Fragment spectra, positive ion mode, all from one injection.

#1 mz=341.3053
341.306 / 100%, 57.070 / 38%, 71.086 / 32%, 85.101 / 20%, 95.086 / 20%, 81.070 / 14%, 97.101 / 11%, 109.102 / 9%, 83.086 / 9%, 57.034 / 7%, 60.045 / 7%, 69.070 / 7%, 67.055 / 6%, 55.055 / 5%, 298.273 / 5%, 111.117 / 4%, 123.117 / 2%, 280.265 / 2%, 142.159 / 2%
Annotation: Probably MG 18:0, C21H42O4, as [M+H-H2O]+. It comes off at 7.2 min.
Assigned peaks: 55.055 C4H7+; 57.034 C3H5O+; 57.070 C4H9+; 67.055 C5H7+; 69.070 C5H9+; 71.086 C5H11+; 81.070 C6H9+; 83.086 C6H11+; 85.101 C6H13+; 95.086 C7H11+; 97.101 C7H13+; 109.102 C8H13+; 111.117 C8H15+; 123.117 C9H15+; 341.306 precursor

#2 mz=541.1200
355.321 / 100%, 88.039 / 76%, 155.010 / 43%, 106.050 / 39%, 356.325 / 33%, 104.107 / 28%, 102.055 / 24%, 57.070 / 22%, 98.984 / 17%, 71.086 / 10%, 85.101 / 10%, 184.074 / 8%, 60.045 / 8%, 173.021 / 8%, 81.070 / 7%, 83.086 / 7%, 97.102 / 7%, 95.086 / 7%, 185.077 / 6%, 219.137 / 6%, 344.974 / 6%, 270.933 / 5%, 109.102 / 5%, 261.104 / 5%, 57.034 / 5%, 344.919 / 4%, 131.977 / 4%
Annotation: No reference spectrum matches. No formula scored well. Low-mass fragments fit 106.050 C3H8NO3+, 104.107 C5H14NO+, 102.055 C4H8NO2+, 97.102 C7H13+, 95.086 C7H11+, 88.039 C3H6NO2+, 85.101 C6H13+, 83.086 C6H11+, 81.070 C6H9+, 71.086 C5H11+, 60.045 C2H6NO+, 57.070 C4H9+. Often a marker: 104.107 (choline); isomers are possible. It comes off at 7.2 min.

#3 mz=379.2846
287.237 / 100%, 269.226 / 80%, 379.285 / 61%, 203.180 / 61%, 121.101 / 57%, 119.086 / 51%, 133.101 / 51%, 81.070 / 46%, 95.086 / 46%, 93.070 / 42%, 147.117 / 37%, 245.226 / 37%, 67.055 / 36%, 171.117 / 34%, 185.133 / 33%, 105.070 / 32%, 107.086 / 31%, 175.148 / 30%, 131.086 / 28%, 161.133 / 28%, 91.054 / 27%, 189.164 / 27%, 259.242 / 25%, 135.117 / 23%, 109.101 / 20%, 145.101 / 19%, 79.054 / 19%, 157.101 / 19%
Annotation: Likely formula C23H38O4 ([M+H]+, ion C23H39O4+). Class: Glycerolipids. It comes off at 7.3 min.
Assigned peaks: 67.055 C5H7+; 79.054 C6H7+; 81.070 C6H9+; 91.054 C7H7+; 93.070 C7H9+; 95.086 C7H11+; 105.070 C8H9+; 107.086 C8H11+; 109.101 C8H13+; 119.086 C9H11+; 121.101 C9H13+; 131.086 C10H11+; 133.101 C10H13+; 135.117 C10H15+; 145.101 C11H13+; 147.117 C11H15+; 157.101 C12H13+; 161.133 C12H17+; 171.117 C13H15+; 175.148 C13H19+; 185.133 C14H17+; 189.164 C14H21+; 203.180 C15H23+; 245.226 C18H29+; 259.242 C19H31+; 269.226 C20H29+; 287.237 C20H31O+; 379.285 precursor

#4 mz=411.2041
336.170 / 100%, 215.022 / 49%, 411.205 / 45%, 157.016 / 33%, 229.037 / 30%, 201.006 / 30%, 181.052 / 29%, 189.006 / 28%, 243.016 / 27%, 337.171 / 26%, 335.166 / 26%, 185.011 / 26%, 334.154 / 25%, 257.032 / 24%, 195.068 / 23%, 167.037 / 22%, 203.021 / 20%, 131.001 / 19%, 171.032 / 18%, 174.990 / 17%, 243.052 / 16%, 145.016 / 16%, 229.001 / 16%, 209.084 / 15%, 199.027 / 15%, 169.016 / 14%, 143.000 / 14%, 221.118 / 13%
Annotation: Reads as metal adduct ion. It comes off at 7.3 min.

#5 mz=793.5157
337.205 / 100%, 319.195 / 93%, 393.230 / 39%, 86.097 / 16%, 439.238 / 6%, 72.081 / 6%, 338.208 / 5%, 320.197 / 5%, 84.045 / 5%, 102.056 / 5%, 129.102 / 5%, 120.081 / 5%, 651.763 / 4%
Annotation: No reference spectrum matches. No formula scored well. Low-mass fragments fit 86.097 C5H12N+, 72.081 C4H10N+. Often a marker: 86.097 (leucine or isoleucine immonium); isomers are possible. It comes off at 7.3 min.

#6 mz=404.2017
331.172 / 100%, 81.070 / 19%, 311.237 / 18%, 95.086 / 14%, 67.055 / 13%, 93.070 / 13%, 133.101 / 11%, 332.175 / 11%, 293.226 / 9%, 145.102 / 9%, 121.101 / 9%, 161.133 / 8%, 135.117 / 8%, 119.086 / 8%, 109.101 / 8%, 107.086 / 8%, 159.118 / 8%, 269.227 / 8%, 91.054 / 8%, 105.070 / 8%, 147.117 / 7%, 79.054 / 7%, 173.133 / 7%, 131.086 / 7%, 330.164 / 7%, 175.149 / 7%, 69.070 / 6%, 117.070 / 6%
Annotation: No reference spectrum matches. No formula scored well. Low-mass fragments fit 173.133 C13H17+, 161.133 C12H17+, 159.118 C12H15+, 147.117 C11H15+, 145.102 C11H13+, 135.117 C10H15+, 133.101 C10H13+, 131.086 C10H11+, 121.101 C9H13+, 119.086 C9H11+, 117.070 C9H9+, 109.101 C8H13+, 107.086 C8H11+, 105.070 C8H9+, 95.086 C7H11+, 93.070 C7H9+, 91.054 C7H7+, 81.070 C6H9+, 79.054 C6H7+, 69.070 C5H9+, 67.055 C5H7+. It comes off at 7.4 min.

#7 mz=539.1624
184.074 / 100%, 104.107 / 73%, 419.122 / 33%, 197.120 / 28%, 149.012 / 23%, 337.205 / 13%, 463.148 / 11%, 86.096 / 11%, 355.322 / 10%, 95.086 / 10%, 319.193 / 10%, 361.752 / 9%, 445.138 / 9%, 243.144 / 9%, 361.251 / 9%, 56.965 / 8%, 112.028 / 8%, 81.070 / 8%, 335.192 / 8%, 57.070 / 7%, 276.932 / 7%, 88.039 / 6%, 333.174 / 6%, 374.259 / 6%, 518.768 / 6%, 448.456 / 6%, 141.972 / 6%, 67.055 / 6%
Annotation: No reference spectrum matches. No formula scored well. Low-mass fragments fit 104.107 C5H14NO+, 95.086 C7H11+, 88.039 C3H6NO2+, 86.096 C5H12N+, 81.070 C6H9+, 67.055 C5H7+, 57.070 C4H9+. Often a marker: 104.107 (choline); isomers are possible. It comes off at 7.4 min.

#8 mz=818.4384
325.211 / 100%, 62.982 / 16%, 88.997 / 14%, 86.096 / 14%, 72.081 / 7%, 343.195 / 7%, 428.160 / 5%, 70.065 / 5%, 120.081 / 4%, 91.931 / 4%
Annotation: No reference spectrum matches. No formula scored well. Low-mass fragments fit 86.096 C5H12N+, 72.081 C4H10N+. It comes off at 7.4 min.

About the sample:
Species: Mus musculus
MS platform: Q Exactive
Preparation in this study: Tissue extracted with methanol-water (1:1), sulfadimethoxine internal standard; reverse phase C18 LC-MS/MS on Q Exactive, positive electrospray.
Sample metadata: method: reverse phase C18, positive ESI, Q Exactive; material: jejunum; extract: methanol-water (1:1)
Project: ABX 3D Mouse Plates 1-16
Accession: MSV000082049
